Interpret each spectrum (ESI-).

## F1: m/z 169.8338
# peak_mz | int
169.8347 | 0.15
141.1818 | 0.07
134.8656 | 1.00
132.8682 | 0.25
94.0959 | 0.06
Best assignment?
Reads as inorganic or metal-containing ion. This scan alone may not settle the call. Estimated probability 0.78. Observed at 1160 s. CE 77.

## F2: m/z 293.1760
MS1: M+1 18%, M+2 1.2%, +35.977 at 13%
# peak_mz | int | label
236.1057 | 0.58 | C13H16O4-•
221.1548 | 1.00 | C14H21O2- loss of C3H4O2
220.1470 | 0.51 | C14H20O2-•
192.1162 | 0.08 | 
96.9605 | 0.05 | 
71.0139 | 0.05 | C3H3O2-
Best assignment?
[M-H]- of C17H26O4; probably CC(C)(C)C1=CC(O)(CCC(=O)O)C=C(C(C)(C)C)C1=O or a near isomer. Estimated probability 0.81. Observed at 1154 s. CE 77.
Chance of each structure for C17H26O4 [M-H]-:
  0.43 CC(C)(C)C1=CC(O)(CCC(=O)O)C=C(C(C)(C)C)C1=O
  0.57 none of these

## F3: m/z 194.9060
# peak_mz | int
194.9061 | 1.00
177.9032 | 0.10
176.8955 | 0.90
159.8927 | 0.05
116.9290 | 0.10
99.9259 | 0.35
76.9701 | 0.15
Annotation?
Reads as inorganic or metal-containing ion. Estimated probability 0.80. Observed at 1154 s. CE 77.

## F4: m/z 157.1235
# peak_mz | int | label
157.1234 | 1.00 | C9H17O2- (precursor)
130.0418 | 0.24 | 
59.0140 | 0.62 | C2H3O2- loss of C7H14
52.0151 | 0.17 | 
Identity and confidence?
Ion C9H17O2-, likely [M-H]- of C9H18O2; structure open. Estimated probability 0.83. The spectrum may be mixed. Observed at 1159 s. CE 77.
Chance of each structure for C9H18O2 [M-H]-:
  0.28 Heptyl acetate, CCCCCCCOC(C)=O
  0.72 none of these

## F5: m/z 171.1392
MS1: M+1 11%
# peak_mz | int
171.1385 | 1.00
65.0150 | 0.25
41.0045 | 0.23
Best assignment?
Composition C10H19O2-; not identified further. This scan alone may not settle the call. Observed at 1160 s. CE 77.

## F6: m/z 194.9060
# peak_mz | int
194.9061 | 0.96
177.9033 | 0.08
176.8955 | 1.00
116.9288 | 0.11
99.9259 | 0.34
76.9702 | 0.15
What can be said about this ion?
Reads as inorganic or metal-containing ion. Estimated probability 0.80. Observed at 1157 s. CE 77.

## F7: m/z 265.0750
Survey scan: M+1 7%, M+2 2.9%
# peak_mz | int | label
171.2102 | 0.07 | 
96.9600 | 0.33 | HO4S- loss of C10H16O2
79.9573 | 0.11 | 
59.0139 | 1.00 | C2H3O2-
Best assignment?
Ion formula probably C10H17O6S-. This scan alone may not settle the call. Estimated probability 0.87. Observed at 1155 s. CE 77.

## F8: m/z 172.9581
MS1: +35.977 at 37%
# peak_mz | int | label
154.9476 | 1.00 | C2H3O4S2- loss of H2O
146.1210 | 0.05 | 
136.9370 | 0.09 | C2HO3S2- loss of 2 H2O
136.0429 | 0.04 | 
76.9701 | 0.27 | CHO2S- loss of CH4O3S
Annotation?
Ion formula probably C2H5O5S2-. This scan alone may not settle the call. Estimated probability 0.84. Observed at 1159 s. CE 77.

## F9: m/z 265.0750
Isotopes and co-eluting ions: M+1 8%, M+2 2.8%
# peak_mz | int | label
236.8466 | 0.06 | 
96.9604 | 0.37 | HO4S- loss of C10H16O2
79.9577 | 0.07 | 
59.0139 | 1.00 | C2H3O2-
Best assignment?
Ion formula probably C10H17O6S-. This scan alone may not settle the call. Estimated probability 0.87. Observed at 1158 s. CE 77.

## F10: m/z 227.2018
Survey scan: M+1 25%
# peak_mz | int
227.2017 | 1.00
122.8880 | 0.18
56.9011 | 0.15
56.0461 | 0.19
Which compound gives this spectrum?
Ion formula probably C14H27O2-. Observed at 1158 s. CE 77.

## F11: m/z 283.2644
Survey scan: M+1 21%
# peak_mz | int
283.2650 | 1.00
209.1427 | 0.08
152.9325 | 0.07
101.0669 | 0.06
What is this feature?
Composition C18H35O2-; not identified further. Observed at 1160 s. CE 77.

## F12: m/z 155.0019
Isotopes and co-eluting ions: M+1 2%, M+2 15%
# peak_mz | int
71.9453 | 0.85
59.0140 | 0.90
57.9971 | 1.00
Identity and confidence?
Composition C3H7O5S-; not identified further. This scan alone may not settle the call. Observed at 1156 s. CE 77.

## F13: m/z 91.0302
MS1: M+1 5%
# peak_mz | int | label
91.0299 | 1.00 | C5H3N2- (precursor)
50.0038 | 0.35 | C3N- loss of C2H3N
44.9531 | 0.14 | 
42.9467 | 0.14 | 
What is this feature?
Ion C5H3N2-, likely [M-H]- of C5H4N2; structure open. Estimated probability 0.80. Observed at 1153 s. CE 77.
Chance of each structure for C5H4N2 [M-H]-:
  0.37 Pyrrole-2-carbonitrile, N#Cc1ccc[nH]1
  0.05 1H-pyrrole-3-carbonitrile, N#Cc1cc[nH]c1
  0.58 none of these

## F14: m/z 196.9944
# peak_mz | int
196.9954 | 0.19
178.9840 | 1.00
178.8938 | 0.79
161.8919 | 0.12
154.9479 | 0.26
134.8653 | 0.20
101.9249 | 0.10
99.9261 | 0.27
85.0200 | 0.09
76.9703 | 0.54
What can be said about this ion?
Reads as inorganic or metal-containing ion. Estimated probability 0.80. The spectrum may be mixed. Observed at 1159 s. CE 77.

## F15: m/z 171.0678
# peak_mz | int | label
171.0683 | 1.00 | C9H7N4- (precursor)
65.0146 | 0.44 | C3HN2- loss of C6H6N2
64.0068 | 0.42 | C3N2-•
44.9976 | 0.33 | 
Which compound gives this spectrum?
Ion C9H7N4-, likely [M-H]- of C9H8N4; structure open. Estimated probability 0.89. The spectrum may be mixed. Observed at 1158 s. CE 77.
Chance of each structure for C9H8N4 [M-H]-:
  0.18 CN(C=CC=C(C#N)C#N)CC#N
  0.82 none of these

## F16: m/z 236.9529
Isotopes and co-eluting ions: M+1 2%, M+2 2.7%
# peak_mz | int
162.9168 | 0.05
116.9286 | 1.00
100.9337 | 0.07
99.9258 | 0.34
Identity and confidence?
Reads as inorganic or metal-containing ion. This scan alone may not settle the call. Estimated probability 0.78. Observed at 1157 s. CE 77.

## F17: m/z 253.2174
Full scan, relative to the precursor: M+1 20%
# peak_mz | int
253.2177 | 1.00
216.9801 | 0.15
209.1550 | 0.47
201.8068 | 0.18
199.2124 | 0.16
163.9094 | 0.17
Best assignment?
Tentatively the lipid FA 16:1 (C16H30O2, [M-H]-). Observed at 1154 s. CE 77.

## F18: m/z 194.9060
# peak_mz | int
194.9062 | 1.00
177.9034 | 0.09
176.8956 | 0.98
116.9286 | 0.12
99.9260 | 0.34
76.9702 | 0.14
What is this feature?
Reads as inorganic or metal-containing ion. Estimated probability 0.80. Observed at 1160 s. CE 77.

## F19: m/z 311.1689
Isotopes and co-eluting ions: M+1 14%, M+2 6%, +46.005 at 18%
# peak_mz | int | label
311.1697 | 1.00 | C17H27O3S- (precursor)
183.0129 | 0.22 | C8H7O3S- loss of C9H20
119.0510 | 0.08 | C8H7O- loss of C9H20O2S
95.8815 | 0.07 | 
79.9576 | 0.22 | 
What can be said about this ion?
[M-H]- of C17H28O3S; probably C11-LAS, CCCCCCC(CCCC)c1ccc(S(=O)(=O)O)cc1 or a near isomer. Estimated probability 0.81. Observed at 1156 s. CE 77.
Chance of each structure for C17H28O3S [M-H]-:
  0.25 C11-LAS, CCCCCCC(CCCC)c1ccc(S(=O)(=O)O)cc1
  0.11 4-undecan-3-ylbenzenesulfonic acid, CCCCCCCCC(CC)c1ccc(S(=O)(=O)O)cc1
  0.04 4-undecan-2-ylbenzenesulfonic acid, CCCCCCCCCC(C)c1ccc(S(=O)(=O)O)cc1
  0.60 none of these

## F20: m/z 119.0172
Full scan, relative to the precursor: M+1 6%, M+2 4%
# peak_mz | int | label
119.0171 | 1.00 | C4H7O2S- (precursor)
101.0068 | 0.06 | C4H5OS- loss of H2O
76.9701 | 0.69 | CHO2S- loss of C3H6
60.9754 | 0.13 | CHOS- loss of C3H6O
59.9674 | 0.08 | 
Which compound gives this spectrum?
Ion formula probably C4H7O2S-. Estimated probability 0.51. Observed at 1161 s. CE 77.

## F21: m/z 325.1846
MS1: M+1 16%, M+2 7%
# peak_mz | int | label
325.1846 | 1.00 | C18H29O3S- (precursor)
183.0126 | 0.27 | C8H7O3S- loss of C10H22
140.0961 | 0.10 | 
119.0508 | 0.11 | C8H7O-
79.9576 | 0.31 | 
66.9937 | 0.10 | 
Which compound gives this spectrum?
Ion C18H29O3S-, likely [M-H]- of C18H30O3S; structure open. Estimated probability 0.76. Observed at 1155 s. CE 77.
Chance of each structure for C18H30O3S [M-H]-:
  0.30 2-dodecylbenzenesulfonic acid, CCCCCCCCCCCCc1ccccc1S(=O)(=O)O
  0.05 4-dodecan-3-ylbenzenesulfonic acid, CCCCCCCCCC(CC)c1ccc(S(=O)(=O)O)cc1
  0.04 Dodecylbenzenesulfonic acid, CCCCCCCCCCCCc1ccc(S(=O)(=O)O)cc1
  0.61 none of these

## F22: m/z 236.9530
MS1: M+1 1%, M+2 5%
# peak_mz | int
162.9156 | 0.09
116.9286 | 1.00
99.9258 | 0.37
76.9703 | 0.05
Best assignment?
Reads as inorganic or metal-containing ion. This scan alone may not settle the call. Estimated probability 0.78. Observed at 1153 s. CE 77.

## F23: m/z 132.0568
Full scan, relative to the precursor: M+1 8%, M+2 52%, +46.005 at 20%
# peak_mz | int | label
132.0568 | 0.90 | C7H6N3- (precursor)
91.0305 | 1.00 | C5H3N2- loss of C2H3N
77.0144 | 0.46 | C4HN2- loss of C3H5N
67.0303 | 0.89 | C3H3N2- loss of C4H3N
Which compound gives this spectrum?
Ion C7H6N3-, likely [M-H]- of C7H7N3; structure open. This scan alone may not settle the call. Estimated probability 0.84. Observed at 1159 s. CE 77.
Chance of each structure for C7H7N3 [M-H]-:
  0.22 2-(1H-pyrrol-2-yl)-1H-imidazole, c1c[nH]c(-c2ncc[nH]2)c1
  0.78 none of these

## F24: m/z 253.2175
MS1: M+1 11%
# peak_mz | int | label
253.2177 | 1.00 | C16H29O2- (precursor)
224.1691 | 0.16 | 
212.8769 | 0.13 | 
209.1547 | 0.37 | C13H21O2- loss of C3H8
Identity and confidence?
Tentatively the lipid FA 16:1 (C16H30O2, [M-H]-). Estimated probability 0.52. Observed at 1158 s. CE 77.

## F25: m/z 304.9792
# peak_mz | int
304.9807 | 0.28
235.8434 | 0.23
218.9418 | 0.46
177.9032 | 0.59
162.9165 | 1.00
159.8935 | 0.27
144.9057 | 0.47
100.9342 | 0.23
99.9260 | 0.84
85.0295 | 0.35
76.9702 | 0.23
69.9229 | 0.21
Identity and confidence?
Reads as inorganic or metal-containing ion. Estimated probability 0.80. Observed at 1154 s. CE 77.

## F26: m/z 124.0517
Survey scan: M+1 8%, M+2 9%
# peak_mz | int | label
82.0412 | 1.00 | C3H4N3- loss of C2H2O
47.9422 | 0.58 | 
41.0147 | 0.91 | 
What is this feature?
Ion C5H6N3O-, likely [M-H]- of C5H7N3O; structure open. Estimated probability 0.87. Observed at 1156 s. CE 77.

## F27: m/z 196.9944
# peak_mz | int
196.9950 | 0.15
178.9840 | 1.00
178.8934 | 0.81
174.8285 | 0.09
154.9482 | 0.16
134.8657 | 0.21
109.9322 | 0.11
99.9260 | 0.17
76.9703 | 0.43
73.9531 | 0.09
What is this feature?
Reads as inorganic or metal-containing ion. Estimated probability 0.80. The spectrum may be mixed. Observed at 1155 s. CE 77.

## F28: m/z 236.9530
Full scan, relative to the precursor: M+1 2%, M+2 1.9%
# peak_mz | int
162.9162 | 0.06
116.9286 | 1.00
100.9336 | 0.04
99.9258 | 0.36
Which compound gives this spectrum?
Reads as metal adduct ion. Estimated probability 0.53. Observed at 1161 s. CE 77.

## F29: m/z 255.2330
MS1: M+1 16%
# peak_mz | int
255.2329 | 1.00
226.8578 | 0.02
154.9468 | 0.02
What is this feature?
Composition C16H31O2-; not identified further. This scan alone may not settle the call. Observed at 1159 s. CE 77.

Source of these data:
Organism: Escherichia coli
Acquired on: Thermo Orbitrap Exploris 240
Preparation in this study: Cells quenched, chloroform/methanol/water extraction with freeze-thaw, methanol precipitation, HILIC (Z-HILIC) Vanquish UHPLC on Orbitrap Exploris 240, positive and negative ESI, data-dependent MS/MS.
Treatment: untreated growth control
Strain: clinical isolate
Time: 2 h
Material: bacterial cell pellet
Run details: timepoint: 2h
Dataset: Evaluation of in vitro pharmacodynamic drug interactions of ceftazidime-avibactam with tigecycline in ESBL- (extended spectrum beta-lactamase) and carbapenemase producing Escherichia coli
